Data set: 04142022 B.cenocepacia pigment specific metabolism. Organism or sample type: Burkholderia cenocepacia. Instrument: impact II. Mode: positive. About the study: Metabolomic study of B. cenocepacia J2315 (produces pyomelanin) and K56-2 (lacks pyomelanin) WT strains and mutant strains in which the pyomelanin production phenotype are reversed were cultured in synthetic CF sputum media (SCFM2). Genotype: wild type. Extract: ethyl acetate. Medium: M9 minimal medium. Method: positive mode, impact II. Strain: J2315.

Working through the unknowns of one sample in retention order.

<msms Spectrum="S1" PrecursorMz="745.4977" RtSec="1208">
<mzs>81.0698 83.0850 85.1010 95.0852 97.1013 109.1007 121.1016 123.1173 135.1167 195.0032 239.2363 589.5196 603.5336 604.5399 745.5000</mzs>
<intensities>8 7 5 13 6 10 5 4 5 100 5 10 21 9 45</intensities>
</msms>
Likely formula C38H75O10P ([M+Na]+, ion C38H75NaO10P+).
Peak assignments: 81.0698: C6H9+; 83.0850: C6H11+; 85.1010: C6H13+; 95.0852: C7H11+; 97.1013: C7H13+; 109.1007: C8H13+; 121.1016: C9H13+; 135.1167: C10H15+; 195.0032: C3H9NaO6P+; 239.2363: C16H31O+; 603.5336: C37H72NaO4+ (CH3O6P lost); 745.5000: C38H75NaO10P+ (precursor)

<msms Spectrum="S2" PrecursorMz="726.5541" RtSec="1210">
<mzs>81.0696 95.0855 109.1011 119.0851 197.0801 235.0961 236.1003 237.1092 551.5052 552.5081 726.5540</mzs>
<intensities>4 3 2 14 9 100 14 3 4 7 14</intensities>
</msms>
Fragments with one fitting formula: 119.0851 C9H11+. Candidate ion formulas, none certain: C43H78NNaO4P+ 0.14. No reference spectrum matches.

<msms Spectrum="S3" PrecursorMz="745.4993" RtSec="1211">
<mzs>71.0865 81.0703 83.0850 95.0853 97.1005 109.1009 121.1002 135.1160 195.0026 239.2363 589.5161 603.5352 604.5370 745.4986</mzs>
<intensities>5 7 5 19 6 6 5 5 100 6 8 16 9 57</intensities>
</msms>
Likely formula C38H75O10P ([M+Na]+, ion C38H75NaO10P+).
Peak assignments: 81.0703: C6H9+; 83.0850: C6H11+; 95.0853: C7H11+; 97.1005: C7H13+; 109.1009: C8H13+; 121.1002: C9H13+; 135.1160: C10H15+; 195.0026: C3H9NaO6P+; 239.2363: C16H31O+; 589.5161: C36H70NaO4+ (C2H5O6P lost); 745.4986: C38H75NaO10P+ (precursor)
